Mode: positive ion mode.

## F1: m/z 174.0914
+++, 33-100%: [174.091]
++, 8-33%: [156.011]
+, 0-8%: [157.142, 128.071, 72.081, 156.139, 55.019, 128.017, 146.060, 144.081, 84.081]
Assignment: Not annotated. Elutes at 42 s.

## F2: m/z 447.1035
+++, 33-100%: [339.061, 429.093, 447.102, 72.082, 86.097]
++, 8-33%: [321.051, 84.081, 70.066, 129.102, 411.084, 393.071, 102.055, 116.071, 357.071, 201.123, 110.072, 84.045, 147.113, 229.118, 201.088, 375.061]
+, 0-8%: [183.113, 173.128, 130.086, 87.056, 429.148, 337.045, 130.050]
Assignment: Precursor loses 2 H2O to 411.084. Small ions: 147.113 C6H15N2O2+, 130.086 C6H12NO2+, 130.050 C5H8NO3+, 129.102 C6H13N2O+, 116.071 C5H10NO2+, 110.072 C5H8N3+, 102.055 C4H8NO2+, 87.056 C3H7N2O+, 86.097 C5H12N+, 84.081 C5H10N+, 84.045 C4H6NO+, 70.066 C4H8N+. Elutes at 34 s.

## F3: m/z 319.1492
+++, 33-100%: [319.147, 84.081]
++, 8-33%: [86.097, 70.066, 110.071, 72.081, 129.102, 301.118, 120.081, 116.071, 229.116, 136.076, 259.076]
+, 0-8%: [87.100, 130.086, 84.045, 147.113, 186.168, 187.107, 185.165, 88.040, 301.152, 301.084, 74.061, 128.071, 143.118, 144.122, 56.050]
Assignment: Formula candidates: C13H23N2O7+ (score 0.19, explains 69%). Precursor loses C5H8O4 to 187.107, C8H13NO5 to 116.071. Small ions: 147.113 C6H15N2O2+, 143.118 C7H15N2O+, 136.076 C8H10NO+, 130.086 C6H12NO2+, 129.102 C6H13N2O+, 128.071 C6H10NO2+, 120.081 C8H10N+, 116.071 C5H10NO2+, 110.071 C5H8N3+, 88.040 C3H6NO2+, 86.097 C5H12N+, 84.081 C5H10N+, 84.045 C4H6NO+, 74.061 C3H8NO+, 72.081 C4H10N+, 70.066 C4H8N+. Elutes at 31 s.

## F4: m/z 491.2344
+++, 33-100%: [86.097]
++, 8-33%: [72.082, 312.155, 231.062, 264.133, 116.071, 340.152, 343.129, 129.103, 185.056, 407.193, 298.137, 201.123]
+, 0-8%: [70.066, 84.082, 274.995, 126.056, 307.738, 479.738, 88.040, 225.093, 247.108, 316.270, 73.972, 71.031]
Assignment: Formula candidates: C20H35N4O10+ (score 0.09, explains 78%). Small ions: 129.103 C6H13N2O+, 126.056 C6H8NO2+, 116.071 C5H10NO2+, 88.040 C3H6NO2+, 86.097 C5H12N+, 70.066 C4H8N+. Elutes at 56 s.

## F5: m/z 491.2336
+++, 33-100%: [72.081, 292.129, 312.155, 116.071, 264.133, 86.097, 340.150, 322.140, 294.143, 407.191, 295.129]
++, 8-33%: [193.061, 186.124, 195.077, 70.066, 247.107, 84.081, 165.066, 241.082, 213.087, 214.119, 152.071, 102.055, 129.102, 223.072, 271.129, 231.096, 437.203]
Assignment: Ion formula probably C20H35N4O10+. Elutes at 34 s.
Peak assignments: m/z 70.066 C4H8N+; m/z 72.081 C4H10N+; m/z 84.081 C5H10N+; m/z 86.097 C5H12N+; m/z 102.055 C4H8NO2+; m/z 116.071 C5H10NO2+; m/z 129.102 C6H13N2O+; m/z 152.071 C8H10NO2+; m/z 165.066 C8H9N2O2+; m/z 186.124 C8H16N3O2+; m/z 193.061 C9H9N2O3+; m/z 195.077 C9H11N2O3+; m/z 213.087 C9H13N2O4+; m/z 214.119 C9H16N3O3+; m/z 223.072 C10H11N2O4+; m/z 241.082 C10H13N2O5+; m/z 271.129 C12H19N2O5+; m/z 295.129 C14H19N2O5+; m/z 312.155 C14H22N3O5+; m/z 340.150 C15H22N3O6+; m/z 407.191 C18H31O10+ loss of C2H4N4; m/z 437.203 C20H29N4O7+ loss of 3 H2O
Candidates for C20H34N4O10 [M+H]+, with the chance of each: 0.15 CC(C)C(NC(=O)C(CC(N)=O)NCC(=O)C(O)C(O)C(O)CO)C(=O)N1CCCC1C(=O)O (in silico); 0.85 something else

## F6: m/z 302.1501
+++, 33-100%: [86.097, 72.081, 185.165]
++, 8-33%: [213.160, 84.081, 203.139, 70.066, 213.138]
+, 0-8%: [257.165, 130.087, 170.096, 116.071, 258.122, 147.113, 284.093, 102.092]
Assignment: Small ions: 170.096 C12H12N+, 130.087 C6H12NO2+, 116.071 C5H10NO2+, 86.097 C5H12N+, 84.081 C5H10N+, 72.081 C4H10N+, 70.066 C4H8N+. Elutes at 46 s.

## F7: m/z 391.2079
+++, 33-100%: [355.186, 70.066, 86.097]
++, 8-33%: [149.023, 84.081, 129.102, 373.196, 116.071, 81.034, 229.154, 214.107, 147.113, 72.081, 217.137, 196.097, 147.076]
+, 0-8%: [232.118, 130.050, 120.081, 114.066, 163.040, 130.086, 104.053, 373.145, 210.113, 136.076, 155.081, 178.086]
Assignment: C17H31N2O8+; most likely C17H30N2O8 as [M+H]+. No structure assigned. Elutes at 38 s.
Peak assignments: m/z 70.066 C4H8N+; m/z 72.081 C4H10N+; m/z 81.034 C5H5O+; m/z 84.081 C5H10N+; m/z 86.097 C5H12N+; m/z 116.071 C5H10NO2+; m/z 120.081 C8H10N+; m/z 129.102 C6H13N2O+; m/z 130.050 C5H8NO3+; m/z 130.086 C6H12NO2+; m/z 136.076 C8H10NO+; m/z 147.076 C5H11N2O3+; m/z 147.113 C6H15N2O2+; m/z 149.023 C8H5O3+; m/z 155.081 C7H11N2O2+; m/z 163.040 C9H7O3+; m/z 178.086 C10H12NO2+; m/z 196.097 C10H14NO3+; m/z 210.113 C11H16NO3+; m/z 214.107 C10H16NO4+; m/z 232.118 C10H18NO5+; m/z 355.186 C17H27N2O6+ loss of 2 H2O; m/z 373.196 C17H29N2O7+ loss of H2O

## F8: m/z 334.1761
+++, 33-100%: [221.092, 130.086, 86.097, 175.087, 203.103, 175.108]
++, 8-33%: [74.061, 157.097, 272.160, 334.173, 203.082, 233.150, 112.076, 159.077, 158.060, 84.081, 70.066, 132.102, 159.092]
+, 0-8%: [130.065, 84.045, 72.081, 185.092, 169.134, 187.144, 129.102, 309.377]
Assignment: C17H24N3O4+; most likely C17H23N3O4 as [M+H]+. No structure assigned. Elutes at 58 s.
Peak assignments: m/z 70.066 C4H8N+; m/z 72.081 C4H10N+; m/z 74.061 C3H8NO+; m/z 84.045 C4H6NO+; m/z 84.081 C5H10N+; m/z 86.097 C5H12N+; m/z 112.076 C6H10NO+; m/z 129.102 C6H13N2O+; m/z 130.065 C9H8N+; m/z 130.086 C6H12NO2+; m/z 132.102 C6H14NO2+; m/z 157.097 C7H13N2O2+; m/z 158.060 C10H8NO+; m/z 159.077 C6H11N2O3+; m/z 159.092 C10H11N2+; m/z 169.134 C9H17N2O+; m/z 175.087 C10H11N2O+; m/z 175.108 C7H15N2O3+; m/z 185.092 C8H13N2O3+; m/z 187.144 C9H19N2O2+; m/z 203.082 C11H11N2O2+; m/z 203.103 C8H15N2O4+; m/z 221.092 C11H13N2O3+; m/z 334.173 C17H24N3O4+ (precursor)
Candidates for C17H23N3O4 [M+H]+, with the chance of each: 0.14 CC(C)CC(NC(=O)C(N)CC1C(=O)Nc2ccccc21)C(=O)O; 0.07 CC(C)CC(N)C(=O)NC(CC1C(=O)Nc2ccccc21)C(=O)O (in silico); 0.79 something else

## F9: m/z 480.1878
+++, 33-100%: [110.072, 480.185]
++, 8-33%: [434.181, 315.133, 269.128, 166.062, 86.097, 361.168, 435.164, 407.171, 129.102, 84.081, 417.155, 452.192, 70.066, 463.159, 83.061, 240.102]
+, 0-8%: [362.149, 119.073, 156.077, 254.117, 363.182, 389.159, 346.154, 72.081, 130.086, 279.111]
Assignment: Formula candidates: C24H26N5O6+ (score 0.28, explains 80%). Small ions: 156.077 C6H10N3O2+, 130.086 C6H12NO2+, 129.102 C6H13N2O+, 110.072 C5H8N3+, 84.081 C5H10N+, 83.061 C4H7N2+, 72.081 C4H10N+, 70.066 C4H8N+. Elutes at 36 s.

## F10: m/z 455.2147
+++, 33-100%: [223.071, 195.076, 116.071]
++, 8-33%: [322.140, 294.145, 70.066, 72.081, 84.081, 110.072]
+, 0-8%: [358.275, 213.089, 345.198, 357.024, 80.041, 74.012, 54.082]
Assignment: Formula candidates: C23H32N2NaO6+ (score 0.10, explains 78%). Small ions: 116.071 C5H10NO2+, 84.081 C5H10N+, 72.081 C4H10N+, 70.066 C4H8N+. Elutes at 44 s.

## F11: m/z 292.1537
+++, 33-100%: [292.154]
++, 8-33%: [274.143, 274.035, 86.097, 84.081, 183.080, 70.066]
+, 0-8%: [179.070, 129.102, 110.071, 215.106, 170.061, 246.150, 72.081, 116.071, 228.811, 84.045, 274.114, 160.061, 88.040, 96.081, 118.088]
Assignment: Ion formula probably C16H22NO4+. Elutes at 54 s.
Peak assignments: m/z 70.066 C4H8N+; m/z 72.081 C4H10N+; m/z 84.045 C4H6NO+; m/z 84.081 C5H10N+; m/z 86.097 C5H12N+; m/z 88.040 C3H6NO2+; m/z 96.081 C6H10N+; m/z 116.071 C5H10NO2+; m/z 160.061 C6H10NO4+; m/z 179.070 C10H11O3+; m/z 183.080 C13H11O+; m/z 215.106 C14H15O2+ loss of C2H7NO2; m/z 246.150 C15H20NO2+ loss of CH2O2; m/z 274.143 C16H20NO3+ loss of H2O; m/z 292.154 C16H22NO4+ (precursor)

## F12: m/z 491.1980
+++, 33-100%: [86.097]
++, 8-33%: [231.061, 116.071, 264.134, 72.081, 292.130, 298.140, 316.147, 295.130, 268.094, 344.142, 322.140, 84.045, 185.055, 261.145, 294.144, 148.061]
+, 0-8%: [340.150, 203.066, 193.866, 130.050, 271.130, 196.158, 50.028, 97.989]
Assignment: Ion formula probably C19H31N4O11+. Elutes at 51 s.
Peak assignments: m/z 72.081 C4H10N+; m/z 84.045 C4H6NO+; m/z 86.097 C5H12N+; m/z 116.071 C5H10NO2+; m/z 130.050 C5H8NO3+; m/z 148.061 C5H10NO4+; m/z 203.066 C7H11N2O5+; m/z 231.061 C8H11N2O6+; m/z 261.145 C11H21N2O5+; m/z 264.134 C13H18N3O3+; m/z 268.094 C11H14N3O5+; m/z 271.130 C12H19N2O5+; m/z 292.130 C14H18N3O4+; m/z 298.140 C13H20N3O5+; m/z 322.140 C15H20N3O5+

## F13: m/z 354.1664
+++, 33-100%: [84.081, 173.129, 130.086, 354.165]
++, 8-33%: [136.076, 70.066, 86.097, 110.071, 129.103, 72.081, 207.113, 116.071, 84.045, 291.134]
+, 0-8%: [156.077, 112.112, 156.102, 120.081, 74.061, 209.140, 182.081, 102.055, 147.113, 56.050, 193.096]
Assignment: Ion formula probably C16H24N3O6+. Elutes at 28 s.
Peak assignments: m/z 56.050 C3H6N+; m/z 70.066 C4H8N+; m/z 72.081 C4H10N+; m/z 74.061 C3H8NO+; m/z 84.045 C4H6NO+; m/z 84.081 C5H10N+; m/z 86.097 C5H12N+; m/z 102.055 C4H8NO2+; m/z 110.071 C5H8N3+; m/z 112.112 C7H14N+; m/z 116.071 C5H10NO2+; m/z 120.081 C8H10N+; m/z 129.103 C6H13N2O+; m/z 130.086 C6H12NO2+; m/z 136.076 C8H10NO+; m/z 147.113 C6H15N2O2+; m/z 156.077 C6H10N3O2+; m/z 156.102 C8H14NO2+; m/z 173.129 C8H17N2O2+; m/z 182.081 C9H12NO3+; m/z 207.113 C11H15N2O2+; m/z 291.134 C15H19N2O4+ loss of CH5NO2; m/z 354.165 C16H24N3O6+ (precursor)

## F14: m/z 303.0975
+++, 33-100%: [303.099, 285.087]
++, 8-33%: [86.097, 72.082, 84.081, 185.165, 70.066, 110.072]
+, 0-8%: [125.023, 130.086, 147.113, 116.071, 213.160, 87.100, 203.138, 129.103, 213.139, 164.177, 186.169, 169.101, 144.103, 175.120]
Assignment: Precursor loses H2O to 285.087. Small ions: 147.113 C6H15N2O2+, 125.023 C6H5O3+, 116.071 C5H10NO2+, 110.072 C5H8N3+, 86.097 C5H12N+, 84.081 C5H10N+, 70.066 C4H8N+. Elutes at 47 s.

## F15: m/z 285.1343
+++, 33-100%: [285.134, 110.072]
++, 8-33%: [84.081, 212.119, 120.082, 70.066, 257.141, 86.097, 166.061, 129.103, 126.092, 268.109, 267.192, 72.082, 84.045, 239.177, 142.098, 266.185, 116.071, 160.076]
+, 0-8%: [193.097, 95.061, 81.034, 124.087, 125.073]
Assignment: Tentatively CYCLO(-HIS-PHE), O=C1NC(Cc2cnc[nH]2)C(=O)NC1Cc1ccccc1 or a related isomer (C15H16N4O2, [M+H]+). Elutes at 48 s.
Peak assignments: m/z 70.066 C4H8N+; m/z 72.082 C4H10N+; m/z 81.034 C5H5O+; m/z 84.045 C4H6NO+; m/z 84.081 C5H10N+; m/z 86.097 C5H12N+; m/z 95.061 C5H7N2+; m/z 110.072 C5H8N3+; m/z 116.071 C5H10NO2+; m/z 120.082 C8H10N+; m/z 124.087 C6H10N3+; m/z 126.092 C7H12NO+; m/z 142.098 C6H12N3O+; m/z 160.076 C10H10NO+; m/z 166.061 C7H8N3O2+; m/z 193.097 C10H13N2O2+ loss of C5H4N2; m/z 212.119 C13H14N3+ loss of C2H3NO2; m/z 257.141 C14H17N4O+ loss of CO; m/z 268.109 C15H14N3O2+ loss of NH3; m/z 285.134 C15H17N4O2+ (precursor)
Candidates, with the chance of each: 0.61 CYCLO(-HIS-PHE), O=C1NC(Cc2cnc[nH]2)C(=O)NC1Cc1ccccc1 as [M+H]+; 0.05 Phe-his, NC(Cc1ccccc1)C(=O)NC(Cc1cnc[nH]1)C(=O)O as [M+H-H2O]+; 0.34 something else

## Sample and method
Organism or sample type: Homo sapiens
Mass spectrometer: Q Exactive
Method: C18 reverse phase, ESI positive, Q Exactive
Clinical group: rheumatoid arthritis
Time: visit T1
Extract: methanol-water (1:1)
Material: feces
Treatment: anti-inflammatory diet
Data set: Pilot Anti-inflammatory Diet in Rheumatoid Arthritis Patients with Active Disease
